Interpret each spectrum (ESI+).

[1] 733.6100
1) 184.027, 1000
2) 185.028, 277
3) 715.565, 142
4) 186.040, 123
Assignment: Tentative composition C41H84N2O6P+. What was isolated is the M+2 isotope of that ion. RT = 20.0 min

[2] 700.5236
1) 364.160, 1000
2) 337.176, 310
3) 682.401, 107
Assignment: Tentative composition C39H75NO7P+. A better scan would help confirm this. RT = 20.2 min

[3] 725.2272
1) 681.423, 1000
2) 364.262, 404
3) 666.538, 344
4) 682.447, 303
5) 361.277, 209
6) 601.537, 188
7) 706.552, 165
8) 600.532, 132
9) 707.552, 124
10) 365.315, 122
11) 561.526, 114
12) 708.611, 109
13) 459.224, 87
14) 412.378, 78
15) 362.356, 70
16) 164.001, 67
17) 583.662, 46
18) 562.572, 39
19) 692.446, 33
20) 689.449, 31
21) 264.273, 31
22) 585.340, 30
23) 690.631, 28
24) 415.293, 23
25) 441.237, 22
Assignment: Tentative composition C33H41O18+. A better scan would help confirm this. Much of the strong signal is not assigned to this ion. RT = 21.4 min

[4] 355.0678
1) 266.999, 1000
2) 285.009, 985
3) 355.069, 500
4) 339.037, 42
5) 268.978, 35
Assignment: Reads as siloxane background ion. RT = 20.1 min

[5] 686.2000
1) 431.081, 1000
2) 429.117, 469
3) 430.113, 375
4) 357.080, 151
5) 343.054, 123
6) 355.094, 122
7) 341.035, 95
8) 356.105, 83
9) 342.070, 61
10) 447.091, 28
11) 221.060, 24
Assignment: Reads as siloxane background ion. A better scan would help confirm this. RT = 21.3 min

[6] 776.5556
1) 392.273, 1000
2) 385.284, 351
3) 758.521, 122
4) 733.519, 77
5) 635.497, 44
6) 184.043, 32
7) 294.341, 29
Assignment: Tentative composition C45H79NO7P+. RT = 21.3 min

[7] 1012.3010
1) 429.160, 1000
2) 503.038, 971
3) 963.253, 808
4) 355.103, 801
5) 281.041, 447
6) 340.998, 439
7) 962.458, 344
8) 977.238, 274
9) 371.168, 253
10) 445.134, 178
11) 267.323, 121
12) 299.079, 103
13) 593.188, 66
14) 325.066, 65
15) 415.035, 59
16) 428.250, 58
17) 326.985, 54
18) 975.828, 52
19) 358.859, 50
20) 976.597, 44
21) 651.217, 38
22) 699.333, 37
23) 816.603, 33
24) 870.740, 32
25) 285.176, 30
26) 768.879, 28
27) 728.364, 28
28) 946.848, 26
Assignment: Reads as siloxane background ion. A better scan would help confirm this. RT = 21.3 min

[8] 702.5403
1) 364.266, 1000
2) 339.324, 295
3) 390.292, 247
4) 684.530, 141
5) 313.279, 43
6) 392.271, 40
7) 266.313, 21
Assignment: Tentative composition C39H77NO7P+. A better scan would help confirm this. RT = 21.5 min

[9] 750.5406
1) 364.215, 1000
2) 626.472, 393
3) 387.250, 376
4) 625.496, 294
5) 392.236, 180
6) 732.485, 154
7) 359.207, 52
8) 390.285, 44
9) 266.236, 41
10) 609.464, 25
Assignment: Tentative composition C43H77NO7P+. A better scan would help confirm this. RT = 20.6 min.
Peak assignments: 625.496 C37H70O5P+; 364.215 C21H33O3P+•

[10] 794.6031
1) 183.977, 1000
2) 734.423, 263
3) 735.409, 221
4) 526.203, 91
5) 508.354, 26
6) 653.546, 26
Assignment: Probably PC 38:3, C46H86NO8P, as [M+H-H2O]+. RT = 21.3 min

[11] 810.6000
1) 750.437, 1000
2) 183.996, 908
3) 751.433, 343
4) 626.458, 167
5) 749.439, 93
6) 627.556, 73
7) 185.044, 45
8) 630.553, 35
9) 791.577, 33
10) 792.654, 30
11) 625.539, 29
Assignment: Composition C46H85NO8P+; not identified further. Much of the strong signal is not assigned to this ion. RT = 20.7 min

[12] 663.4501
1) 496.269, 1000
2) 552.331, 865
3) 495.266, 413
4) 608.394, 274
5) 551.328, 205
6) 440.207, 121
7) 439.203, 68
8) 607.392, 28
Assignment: Likely Tris(2,4-di-tert-butylphenyl)phosphate, CC(C)(C)c1ccc(OP(=O)(Oc2ccc(C(C)(C)C)cc2C(C)(C)C)Oc2ccc(C(C)(C)C)cc2C(C)(C)C)c(C(C)(C)C)c1 (C42H63O4P, [M+H]+). RT = 20.7 min

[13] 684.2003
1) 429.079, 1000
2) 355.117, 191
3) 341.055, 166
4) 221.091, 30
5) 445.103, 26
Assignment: Reads as siloxane background ion. A better scan would help confirm this. RT = 21.3 min

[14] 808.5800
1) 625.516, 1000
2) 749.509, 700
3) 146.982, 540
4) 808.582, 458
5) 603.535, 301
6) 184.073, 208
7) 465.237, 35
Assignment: Tentative composition C44H84NNaO8P+. Likely class: Glycerophospholipids. RT = 20.7 min.
Peak assignments: 808.582 precursor; 749.509 C41H75NaO8P+ (loss of C3H9N); 603.535 C39H71O4+; 146.982 C2H5NaO4P+

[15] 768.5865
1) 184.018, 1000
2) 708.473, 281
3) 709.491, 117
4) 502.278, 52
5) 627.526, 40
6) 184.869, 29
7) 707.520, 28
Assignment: Tentative composition C44H83NO7P+. A better scan would help confirm this. RT = 19.9 min

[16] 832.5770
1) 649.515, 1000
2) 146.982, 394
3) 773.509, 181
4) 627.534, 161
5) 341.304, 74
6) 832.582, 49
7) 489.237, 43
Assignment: Tentatively the lipid PC 38:4 (C46H84NO8P, [M+Na]+). RT = 20.4 min.
Peak assignments: 832.582 precursor; 773.509 C43H75NaO8P+ (loss of C3H9N); 489.237 C25H39NaO6P+; 341.304 C21H41O3+; 146.982 C2H5NaO4P+

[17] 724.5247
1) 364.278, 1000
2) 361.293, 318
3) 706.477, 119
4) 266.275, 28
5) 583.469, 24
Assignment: Composition C41H75NO7P+; not identified further. A better scan would help confirm this. RT = 19.8 min

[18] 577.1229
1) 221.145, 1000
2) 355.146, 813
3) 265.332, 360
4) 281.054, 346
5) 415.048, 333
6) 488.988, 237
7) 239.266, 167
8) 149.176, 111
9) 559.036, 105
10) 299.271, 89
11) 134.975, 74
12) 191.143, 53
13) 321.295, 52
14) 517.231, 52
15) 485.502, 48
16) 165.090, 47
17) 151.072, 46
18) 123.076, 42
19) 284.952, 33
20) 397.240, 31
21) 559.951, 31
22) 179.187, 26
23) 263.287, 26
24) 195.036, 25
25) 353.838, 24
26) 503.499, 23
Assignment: Reads as siloxane background ion. A better scan would help confirm this. RT = 20.1 min

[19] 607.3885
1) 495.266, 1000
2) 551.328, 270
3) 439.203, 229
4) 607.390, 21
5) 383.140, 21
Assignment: Likely formula C38H55O4P ([M+H]+, ion C38H56O4P+). Likely class: Organic phosphoric acids and derivatives. RT = 20.8 min.
Candidates for C38H55O4P [M+H]+, with the chance of each: CC(C)(C)c1ccc(OP(=O)(Oc2ccc(C(C)(C)C)cc2C(C)(C)C)Oc2ccc(C(C)(C)C)cc2C(C)(C)C)cc1 (in silico): 0.16; (2-tert-butylphenyl) bis(2,4-ditert-butylphenyl) phosphate, CC(C)(C)c1ccc(OP(=O)(Oc2ccccc2C(C)(C)C)Oc2ccc(C(C)(C)C)cc2C(C)(C)C)c(C(C)(C)C)c1: 0.04; something else: 0.80
Peak assignments: 607.390 precursor; 551.328 C34H48O4P+ (loss of C4H8); 495.266 C30H40O4P+; 439.203 C26H32O4P+

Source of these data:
Source: Homo sapiens
Mass spectrometer: LTQ Velos ETD
Preparation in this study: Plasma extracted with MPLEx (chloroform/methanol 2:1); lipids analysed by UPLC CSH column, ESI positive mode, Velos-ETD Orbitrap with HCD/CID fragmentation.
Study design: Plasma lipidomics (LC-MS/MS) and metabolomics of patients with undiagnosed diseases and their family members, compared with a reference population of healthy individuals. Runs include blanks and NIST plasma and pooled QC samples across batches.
Method: LC-MS/MS lipidomics, positive mode
Clinical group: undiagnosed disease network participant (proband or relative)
Material: blood plasma
Project: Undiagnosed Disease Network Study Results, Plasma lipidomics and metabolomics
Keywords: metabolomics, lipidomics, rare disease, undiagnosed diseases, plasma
